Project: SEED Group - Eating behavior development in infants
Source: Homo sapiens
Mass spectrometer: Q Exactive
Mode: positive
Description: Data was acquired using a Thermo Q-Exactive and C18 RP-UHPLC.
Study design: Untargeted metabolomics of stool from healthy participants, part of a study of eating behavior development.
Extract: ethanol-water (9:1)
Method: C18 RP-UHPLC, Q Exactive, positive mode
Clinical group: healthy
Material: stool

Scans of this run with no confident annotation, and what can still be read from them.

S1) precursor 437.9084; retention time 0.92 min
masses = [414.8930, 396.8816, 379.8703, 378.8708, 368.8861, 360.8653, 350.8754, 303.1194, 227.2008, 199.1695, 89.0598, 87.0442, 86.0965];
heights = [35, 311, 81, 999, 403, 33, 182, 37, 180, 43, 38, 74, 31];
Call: Likely inorganic or metal-containing ion. Confidence 0.80.

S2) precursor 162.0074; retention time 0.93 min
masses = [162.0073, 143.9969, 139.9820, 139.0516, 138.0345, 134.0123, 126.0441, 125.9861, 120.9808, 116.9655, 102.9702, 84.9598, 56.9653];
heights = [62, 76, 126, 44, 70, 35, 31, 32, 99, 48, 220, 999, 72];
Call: Likely metal adduct ion. Confidence 0.64.

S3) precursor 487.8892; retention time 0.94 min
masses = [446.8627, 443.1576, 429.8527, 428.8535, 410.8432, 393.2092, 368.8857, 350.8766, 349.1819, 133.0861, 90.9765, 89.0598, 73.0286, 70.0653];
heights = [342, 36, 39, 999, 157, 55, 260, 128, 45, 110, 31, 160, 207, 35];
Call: Likely inorganic or metal-containing ion. Confidence 0.80.

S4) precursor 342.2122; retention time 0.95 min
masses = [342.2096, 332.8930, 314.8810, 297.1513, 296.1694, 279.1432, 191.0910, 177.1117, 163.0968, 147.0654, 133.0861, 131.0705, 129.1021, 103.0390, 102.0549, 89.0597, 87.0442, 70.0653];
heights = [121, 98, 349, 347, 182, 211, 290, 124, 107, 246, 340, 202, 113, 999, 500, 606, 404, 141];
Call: Best ion formula, uncertain: C14H32NO8+. This scan alone may not settle the call. Confidence 0.74.
Peak assignments: 87.0442 C4H7O2+; 89.0597 C4H9O2+; 103.0390 C4H7O3+; 131.0705 C6H11O3+; 147.0654 C6H11O4+ (loss of C8H21NO4); 163.0968 C7H15O4+ (loss of C7H17NO4); 279.1432 C12H23O7+ (loss of C2H9NO); 296.1694 C12H26NO7+ (loss of C2H6O); 342.2096 precursor

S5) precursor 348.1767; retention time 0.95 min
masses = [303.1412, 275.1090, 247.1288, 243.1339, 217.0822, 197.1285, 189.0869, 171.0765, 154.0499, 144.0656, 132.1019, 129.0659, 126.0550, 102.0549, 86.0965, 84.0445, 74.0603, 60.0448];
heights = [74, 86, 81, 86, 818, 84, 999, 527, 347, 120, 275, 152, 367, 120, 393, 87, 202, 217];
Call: [M+H]+ of C14H25N3O7; a weak lead is Ser-Glu-Ile, CCC(C)C(NC(=O)C(CCC(=O)O)NC(=O)C(N)CO)C(=O)O or something close to it. Confidence 0.52.
Ranked candidates for C14H25N3O7 [M+H]+: Ser-Glu-Leu, CC(C)CC(NC(=O)C(CCC(=O)O)NC(=O)C(N)CO)C(=O)O, p=24%; Ser-Glu-Ile, CCC(C)C(NC(=O)C(CCC(=O)O)NC(=O)C(N)CO)C(=O)O, p=7%; other, p=69%
Peak assignments: 60.0448 C2H6NO+; 74.0603 C3H8NO+; 84.0445 C4H6NO+; 86.0965 C5H12N+; 102.0549 C4H8NO2+; 126.0550 C6H8NO2+; 129.0659 C5H9N2O2+; 132.1019 C6H14NO2+; 144.0656 C6H10NO3+; 154.0499 C7H8NO3+ (loss of C7H18N2O4); 171.0765 C7H11N2O3+ (loss of C7H15NO4); 189.0869 C7H13N2O4+ (loss of C7H13NO3); 197.1285 C10H17N2O2+ (loss of C4H9NO5); 217.0822 C8H13N2O5+ (loss of C6H13NO2); 243.1339 C11H19N2O4+ (loss of C3H7NO3); 247.1288 C10H19N2O5+ (loss of C4H7NO2)

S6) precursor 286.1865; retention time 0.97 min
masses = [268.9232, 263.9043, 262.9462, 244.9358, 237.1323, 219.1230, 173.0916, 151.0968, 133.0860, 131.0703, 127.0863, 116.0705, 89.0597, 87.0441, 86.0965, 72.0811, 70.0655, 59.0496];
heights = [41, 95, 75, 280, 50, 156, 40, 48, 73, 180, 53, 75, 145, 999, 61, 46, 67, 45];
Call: Best ion formula, uncertain: C11H28NO7+. Confidence 0.69.
Ranked candidates for C11H24O7 [M+NH4]+: COC(O)COCCOCCOCCOCCO, p=47%; other, p=53%
Peak assignments: 59.0496 C3H7O+; 87.0441 C4H7O2+ (loss of C7H21NO5); 89.0597 C4H9O2+ (loss of C7H19NO5); 131.0703 C6H11O3+ (loss of C5H17NO4); 151.0968 C6H15O4+ (loss of C5H13NO3); 219.1230 C10H19O5+ (loss of CH9NO2); 237.1323 C10H21O6+ (loss of CH7NO)

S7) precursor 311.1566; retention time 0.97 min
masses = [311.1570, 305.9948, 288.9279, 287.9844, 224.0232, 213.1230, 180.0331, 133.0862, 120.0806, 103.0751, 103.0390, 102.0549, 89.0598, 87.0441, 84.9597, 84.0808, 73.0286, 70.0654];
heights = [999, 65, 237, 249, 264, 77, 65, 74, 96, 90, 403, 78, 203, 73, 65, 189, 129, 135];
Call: Likely formula C13H24N2O5 ([M+Na]+, ion C13H24N2NaO5+). Another ion of the same compound would help confirm this. Confidence 0.71.
Peak assignments: 70.0654 C4H8N+; 73.0286 C3H5O2+; 84.0808 C5H10N+; 87.0441 C4H7O2+; 89.0598 C4H9O2+; 102.0549 C4H8NO2+; 103.0390 C4H7O3+; 103.0751 C5H11O2+; 120.0806 C8H10N+ (loss of C5H14NNaO5); 213.1230 C10H17N2O3+ (loss of C3H7NaO2); 311.1570 precursor

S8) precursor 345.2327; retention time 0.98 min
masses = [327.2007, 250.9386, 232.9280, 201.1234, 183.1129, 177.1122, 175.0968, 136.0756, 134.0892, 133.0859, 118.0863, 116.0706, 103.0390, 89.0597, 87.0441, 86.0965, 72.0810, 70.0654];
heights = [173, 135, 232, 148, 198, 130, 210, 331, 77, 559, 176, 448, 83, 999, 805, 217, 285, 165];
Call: Low-mass fragments fit 118.0863 C5H12NO2+, 116.0706 C5H10NO2+, 103.0390 C4H7O3+, 89.0597 C4H9O2+, 87.0441 C4H7O2+, 86.0965 C5H12N+, 72.0810 C4H10N+, 70.0654 C4H8N+.

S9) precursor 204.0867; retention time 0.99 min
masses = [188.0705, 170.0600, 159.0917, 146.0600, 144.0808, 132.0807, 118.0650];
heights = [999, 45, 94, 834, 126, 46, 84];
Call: Composition C8H14NO5+; not identified further. This scan alone may not settle the call. Much of the strong signal is not assigned to this ion.

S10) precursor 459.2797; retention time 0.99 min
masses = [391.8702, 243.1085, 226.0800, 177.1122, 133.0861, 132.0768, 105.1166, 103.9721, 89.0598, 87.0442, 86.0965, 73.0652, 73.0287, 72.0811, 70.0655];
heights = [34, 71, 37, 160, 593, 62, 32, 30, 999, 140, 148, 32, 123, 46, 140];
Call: Low-mass fragments fit 89.0598 C4H9O2+, 87.0442 C4H7O2+, 86.0965 C5H12N+, 73.0287 C3H5O2+, 70.0655 C4H8N+.

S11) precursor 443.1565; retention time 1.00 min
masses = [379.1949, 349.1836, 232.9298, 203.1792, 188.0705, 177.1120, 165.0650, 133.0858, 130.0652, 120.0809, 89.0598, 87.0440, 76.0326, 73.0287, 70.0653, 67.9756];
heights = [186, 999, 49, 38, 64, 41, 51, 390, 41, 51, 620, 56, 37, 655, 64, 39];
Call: Low-mass fragments fit 120.0809 C8H10N+, 89.0598 C4H9O2+, 87.0440 C4H7O2+, 73.0287 C3H5O2+, 70.0653 C4H8N+.

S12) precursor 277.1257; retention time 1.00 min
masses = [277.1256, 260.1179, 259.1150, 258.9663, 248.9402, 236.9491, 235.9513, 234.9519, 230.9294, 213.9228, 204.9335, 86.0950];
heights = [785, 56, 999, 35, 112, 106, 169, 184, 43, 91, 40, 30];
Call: Best ion formula, uncertain: C10H22NaO7+. Another ion of the same compound would help confirm this. Confidence 0.61.
Peak assignments: 259.1150 C10H20NaO6+ (loss of H2O); 277.1256 precursor

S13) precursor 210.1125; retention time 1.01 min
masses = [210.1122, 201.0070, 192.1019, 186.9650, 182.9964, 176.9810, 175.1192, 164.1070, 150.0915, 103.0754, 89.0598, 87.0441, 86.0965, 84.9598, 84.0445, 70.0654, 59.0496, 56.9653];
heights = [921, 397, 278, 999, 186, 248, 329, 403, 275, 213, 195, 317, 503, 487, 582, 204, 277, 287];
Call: Composition C11H16NO3+; not identified further. Confidence 0.91.
Peak assignments: 59.0496 C3H7O+ (loss of C8H9NO2); 70.0654 C4H8N+ (loss of C7H8O3); 84.0445 C4H6NO+ (loss of C7H10O2); 86.0965 C5H12N+ (loss of C6H4O3); 87.0441 C4H7O2+ (loss of C7H9NO); 103.0754 C5H11O2+ (loss of C6H5NO); 150.0915 C9H12NO+ (loss of C2H4O2); 164.1070 C10H14NO+ (loss of CH2O2); 192.1019 C11H14NO2+ (loss of H2O); 210.1122 precursor

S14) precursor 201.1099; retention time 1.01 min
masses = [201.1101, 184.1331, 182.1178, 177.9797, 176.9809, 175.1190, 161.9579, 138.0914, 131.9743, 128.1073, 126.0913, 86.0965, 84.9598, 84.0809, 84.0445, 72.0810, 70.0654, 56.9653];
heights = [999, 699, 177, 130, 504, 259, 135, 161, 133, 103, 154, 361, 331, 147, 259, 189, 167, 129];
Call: Low-mass fragments fit 128.1073 C7H14NO+, 126.0913 C7H12NO+, 84.0809 C5H10N+, 72.0810 C4H10N+, 70.0654 C4H8N+.

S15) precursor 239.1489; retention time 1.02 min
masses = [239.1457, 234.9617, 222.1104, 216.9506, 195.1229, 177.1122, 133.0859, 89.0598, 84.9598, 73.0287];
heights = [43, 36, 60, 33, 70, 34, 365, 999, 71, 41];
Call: [M+H]+ of C10H22O6, probably pentaethylene glycol, OCCOCCOCCOCCOCCO. Confidence 0.85.
Ranked candidates for C10H22O6 [M+H]+: pentaethylene glycol, OCCOCCOCCOCCOCCO, p=85%; other, p=15%
Peak assignments: 73.0287 C3H5O2+ (loss of C7H18O4); 89.0598 C4H9O2+ from *CCOCCO; 195.1229 C8H19O5+ (loss of C2H4O)
